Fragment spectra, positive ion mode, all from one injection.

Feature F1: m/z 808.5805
86.0943	6
123.1146	6
137.1304	6
146.9793	45
164.9960	7
184.0708	100
222.0950	7
226.0945	6
251.2030	7
269.1174	5	C17H17O3+
279.2386	6
284.9948	5
413.9943	5
423.3820	6	C27H51O3+
427.2488	6
436.7840	10
467.1399	6
496.8480	7
503.0038	7
542.4326	6	C31H61NO4P+
556.9126	6
600.5078	6	C35H71NO4P+
603.3023	7
603.5336	7	C39H71O4+
605.5674	6	C43H73O+
625.5131	22
626.5255	8
627.5258	8
749.5043	28	C43H74O8P+
750.5129	20
751.5307	7	C43H76O8P+
752.5325	6
787.7012	6
805.5451	6
806.5624	14
808.5771	53	precursor
Interpretation: Best ion formula, uncertain: C46H83NO8P+. Likely class: Glycerophospholipids. (p = 0.74). Retention time: 713 s.

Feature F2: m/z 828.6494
66.9193	8
104.1057	12	C5H14NO+
120.9646	11
146.9808	8
158.1211	8
171.0045	9	C3H8O6P+
176.0611	8
183.1338	8
184.0718	100
185.0732	13
204.2236	9
260.0511	8	C6H15NO8P+
260.9366	8
264.2633	8
269.0718	8
270.9533	9
282.2063	7	C16H28NO3+
339.2858	9	C21H39O3+
346.9854	7
349.6790	10
386.3884	8
424.6552	7
468.8085	8
501.3157	8
566.5569	8
687.6072	9
687.8008	9
688.6456	7
689.6310	11
698.4772	8
710.5493	8
712.6226	7	C46H82NO4+
756.5548	7	C42H79NO8P+
772.4114	7
782.5540	14
800.5801	9
Interpretation: Ion C47H91NO8P+, likely [M+H]+ of C47H90NO8P; structure open. (p = 0.74). Retention time: 457 s.

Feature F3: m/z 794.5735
107.0777	8
109.0959	8
113.1264	9
120.9603	9
124.9967	11
146.9779	14
149.1291	9
151.1431	9
184.0713	100
185.0740	15
186.0750	14
189.1657	9
201.2009	11
203.1682	11
309.3303	9
340.2899	11
342.3076	10
352.2824	8	C21H38NO3+
354.2757	12
511.4071	8
526.3724	9
602.5168	11
605.5510	20	C39H73O4+
606.5558	20
607.5491	13
607.5958	8
651.5336	23
653.5444	24
656.5685	8
724.4763	9
734.5795	12
738.5390	14	C42H77NO7P+
739.4637	14
774.9716	8
782.5649	10
792.5743	13
Interpretation: Best ion formula, uncertain: C45H81NO8P+. Retention time: 551 s.

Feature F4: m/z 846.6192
68.0300	7
86.0920	7
103.0337	8
109.0994	7	C8H13+
146.9841	6
179.0816	9	C7H16O3P+
184.0723	100
185.0790	25	C9H13O4+
186.0786	9
203.1265	10	C10H19O4+
207.1037	7
238.8638	7
263.2355	6	C18H31O+
269.0045	6	C7H10O9P+
272.1075	6	C19H14NO+
279.0871	6	C14H15O6+
297.1039	19
339.2872	8	C21H39O3+
398.3601	6	C24H48NO3+
542.4997	6
605.5335	8	C35H73O7+
606.5612	9	C35H77NO4P+
630.4284	7	C30H65NO10P+
661.6177	9	C40H86O4P+
662.6088	10	C42H80NO4+
663.6624	8	C44H87O3+
714.5903	7
726.5859	8
761.5825	7
771.1609	7
782.5687	14
783.5598	6
786.6025	7
788.6406	7
843.5947	8
844.6555	9
Interpretation: Tentatively the lipid PS 40:1 (C46H88NO10P, [M+H]+). (p = 0.60). Retention time: 584 s.

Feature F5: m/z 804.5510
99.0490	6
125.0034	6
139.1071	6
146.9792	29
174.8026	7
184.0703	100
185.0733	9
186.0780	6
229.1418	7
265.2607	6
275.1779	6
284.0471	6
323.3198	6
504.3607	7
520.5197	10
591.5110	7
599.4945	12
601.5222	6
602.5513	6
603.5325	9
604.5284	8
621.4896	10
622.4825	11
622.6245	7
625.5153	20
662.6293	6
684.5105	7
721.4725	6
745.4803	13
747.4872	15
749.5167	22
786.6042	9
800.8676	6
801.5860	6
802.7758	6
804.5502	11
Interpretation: Best ion formula, uncertain: C46H79NO8P+. Retention time: 611 s.

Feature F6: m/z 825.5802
86.0918	8
126.0571	7
146.9859	8
149.1363	8
155.1732	6
162.9498	6
166.0809	8
184.0714	100
186.0729	9
222.0126	7
231.0932	7
232.0704	6
249.0720	7
262.2522	6	C18H32N+
307.2995	6	C21H39O+
340.2906	8
473.2274	7	C23H38O8P+
478.3178	7	C27H44NO6+
545.5032	6
547.0038	7
551.4062	7
599.4771	7
633.3906	6	C31H58N2O9P+
641.5175	6
642.5084	13
646.4922	8
673.5714	7
681.5295	7
685.4636	7
734.5823	10	C44H81NO5P+
756.5549	9	C42H79NO8P+
757.5560	10
765.5998	8
766.5056	9	C42H73NO9P+
811.6044	9
825.5789	6	precursor
Interpretation: Best ion formula, uncertain: C45H82N2O9P+. Retention time: 538 s.

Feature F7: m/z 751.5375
87.0402	37
136.1176	11
153.1196	13
159.1353	13
184.0723	100
200.1221	11
203.1267	12	C10H19O4+
233.1720	23	C12H25O4+
255.1572	13	C14H23O4+
258.1603	22
266.2622	12
293.1983	13
299.0271	11
319.2012	12
385.2773	15
388.2825	11	C24H38NO3+
412.2926	11
439.3852	13	C26H51N2O3+
440.3858	12	C30H50NO+
441.2998	11
475.2919	18
563.4958	16
584.1614	11
587.5439	12
606.5521	36
607.5639	21
613.5525	17
666.4930	11
686.5668	11
709.3532	12
711.5005	12	C39H72N2O7P+
725.5565	17
726.5580	16
747.6028	20
748.5125	14
749.6152	18
Interpretation: Tentatively the lipid SM 37:6;O3 (C42H75N2O7P, [M+H]+). (p = 0.51). Retention time: 612 s.

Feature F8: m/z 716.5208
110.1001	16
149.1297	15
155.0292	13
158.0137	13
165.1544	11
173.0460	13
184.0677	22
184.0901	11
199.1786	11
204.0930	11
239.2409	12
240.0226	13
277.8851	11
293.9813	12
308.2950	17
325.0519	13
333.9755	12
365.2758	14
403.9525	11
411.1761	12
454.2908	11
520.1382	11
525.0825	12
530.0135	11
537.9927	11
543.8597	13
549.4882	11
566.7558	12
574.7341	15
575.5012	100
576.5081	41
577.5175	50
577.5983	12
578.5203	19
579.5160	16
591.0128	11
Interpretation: Ion formula C39H75NO8P+; adduct and structure open. Retention time: 417 s.

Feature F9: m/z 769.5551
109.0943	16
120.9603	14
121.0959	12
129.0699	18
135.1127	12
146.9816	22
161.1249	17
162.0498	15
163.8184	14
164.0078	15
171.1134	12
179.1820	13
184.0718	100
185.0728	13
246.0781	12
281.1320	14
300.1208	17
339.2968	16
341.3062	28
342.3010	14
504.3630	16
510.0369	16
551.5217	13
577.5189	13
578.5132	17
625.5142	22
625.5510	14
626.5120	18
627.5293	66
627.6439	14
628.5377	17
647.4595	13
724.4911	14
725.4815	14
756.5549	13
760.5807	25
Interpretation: Best ion formula, uncertain: C43H79NO8P+. The selected precursor is its M+1 isotope peak. (p = 0.83). Retention time: 462 s.

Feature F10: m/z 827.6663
104.1048	7
121.0982	7
125.1258	6
142.0321	8
146.9785	7
154.9107	7
162.1310	5
184.0722	100
184.1014	11
185.0897	6
187.0665	5
264.2647	6
265.2448	6
267.2656	6	C18H35O+
351.2649	6
355.2851	5
362.9321	5
465.3551	6
563.5289	13
566.6052	5
572.2214	6
573.4815	5
578.5394	6
599.5059	5
603.5427	5
619.5881	6
634.3810	7
643.5283	8
645.5752	5
649.5056	6
659.5957	6
685.5984	6
687.6307	7
697.4805	5
732.4634	6
775.5927	5
Interpretation: Best ion formula, uncertain: C47H92N2O7P+. Retention time: 513 s.

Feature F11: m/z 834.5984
86.0927	15
104.1058	7	C5H14NO+
117.0959	8
124.9948	6
146.9790	14
184.0718	100
184.1122	7	C13H14N+
185.0727	12
200.0920	8	C9H14NO4+
225.1994	7
256.1270	7
273.9960	7
283.0192	7
289.9469	7
335.2201	7	C20H31O4+
339.0196	8
382.7447	7
521.3055	7
574.2831	7
629.5546	7
649.5286	11
650.5236	8
651.5380	7	C43H71O4+
721.4844	7
725.5514	10	C42H78O7P+
735.5719	7
735.6744	8
773.5154	8
774.5865	8
780.5505	9	C44H79NO8P+
814.6660	7
830.6931	7
831.6896	6
832.5850	8
832.6989	8
834.6021	13	precursor
Interpretation: Ion C48H85NO8P+, likely [M+H]+ of C48H84NO8P; structure open. Likely class: Glycerophospholipids. (p = 0.77). Retention time: 602 s.

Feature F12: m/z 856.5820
131.0789	10
132.0114	10
146.9810	10
179.0972	12
184.0730	100
185.0856	14
193.1236	13
194.1443	11
205.0828	13
240.1308	11
263.1704	12
265.2481	12
266.9927	10
283.0186	21
294.2171	10	C14H33NO3P+
305.9833	32
306.9865	18
397.3640	11	C25H49O3+
398.9586	11
452.3300	11
504.3210	11	C29H47NO4P+
546.4691	10
552.2886	10
577.5264	20	C34H74O4P+
578.5104	17	C36H68NO4+
579.5337	14	C37H71O4+
592.5936	12
674.5186	17
699.5980	10
794.5970	11
796.5820	10
797.4854	20
853.6712	12
854.5114	11
854.7163	12
856.5824	16	precursor
Interpretation: Ion C50H83NO8P+, likely [M+H-H2O]+ of C50H84NO9P; structure open. (p = 0.74). Retention time: 569 s.

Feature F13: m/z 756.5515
74.9961	4
86.0942	4
107.0838	5	C8H11+
124.9977	3
152.8438	3
165.0827	4
184.0711	100
185.0726	11
198.1361	3
238.1381	4
283.2991	4
309.0818	3
420.9679	3
427.9794	3
464.2697	4
472.9189	3
478.8120	4
501.8985	3
502.3305	3
506.2544	3
527.0972	3
565.1425	3
573.4904	4
576.2690	4
583.7710	4
599.5092	4
623.3974	4
661.7349	4
666.1758	3
667.4797	4
669.4584	3
690.2265	4
698.5659	3
700.9479	3
755.0294	3
756.5431	5	precursor
Interpretation: Ion C42H79NO8P+, likely [M+H]+ of C42H78NO8P; structure open. Likely class: Glycerophospholipids. (p = 0.88). Retention time: 395 s.

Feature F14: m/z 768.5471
95.0809	14
106.9810	16
107.0859	19	C8H11+
119.0786	13
120.9611	29
124.0759	16	C7H10NO+
155.1084	15
164.0041	96
184.0707	37
189.1683	17
195.0004	29
215.1643	16	C12H23O3+
338.2027	16
439.2219	14	C23H36O6P+
461.2552	20
463.1398	14
467.3700	25	C28H51O5+
482.2592	15
489.3590	15	C30H49O5+
494.3807	16	C29H52NO5+
495.3912	14
577.5154	44	C37H69O4+
578.5179	47
589.5346	15
603.5298	17	C39H71O4+
614.9641	16
623.5120	14	C38H72O4P+
625.5178	24
626.5460	17	C41H72NO3+
627.5303	100	C41H71O4+
628.5352	52	C37H75NO4P+
643.5306	19	C41H71O5+
723.4929	14	C41H72O8P+
724.4954	20
766.5331	45
768.5581	21	precursor
Interpretation: Best ion formula, uncertain: C43H79NO8P+. This scan alone may not settle the call. (p = 0.63). Retention time: 677 s.

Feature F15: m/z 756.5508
61.0140	2
86.0918	2
97.9933	2
124.9974	2
125.0256	3
142.9456	3
146.9772	7
157.1179	2
160.9560	3
179.9813	3
181.0519	4
183.0560	2
184.0717	100
235.0560	6	C5H16O8P+
236.0785	2
253.0704	12
271.0793	4
271.1237	3
313.1918	2
335.2339	3
437.3663	3
479.3611	3
527.3538	3
572.5349	2
573.4843	5	C37H65O4+
616.4989	4
641.5152	3
688.5471	2
688.6229	3
697.4805	4
711.3794	9
712.3782	10
712.5042	3
713.3867	5
714.3751	3
756.5486	6	precursor
Interpretation: Probably PC 34:3, C42H78NO8P, as [M+H]+. (p = 0.74). Retention time: 680 s.

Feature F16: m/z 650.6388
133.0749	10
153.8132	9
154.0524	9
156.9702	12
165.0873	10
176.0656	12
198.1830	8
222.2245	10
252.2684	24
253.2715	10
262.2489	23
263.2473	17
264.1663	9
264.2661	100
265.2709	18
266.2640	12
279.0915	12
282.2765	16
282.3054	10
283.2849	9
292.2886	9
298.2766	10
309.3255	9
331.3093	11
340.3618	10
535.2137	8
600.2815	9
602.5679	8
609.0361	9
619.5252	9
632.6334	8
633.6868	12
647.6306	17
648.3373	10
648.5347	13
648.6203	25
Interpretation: Best ion formula, uncertain: C42H84NO3+. This scan alone may not settle the call. Retention time: 655 s.

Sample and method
MS platform: maXis
Run type: blank
Title: 3D WinCF Tubes
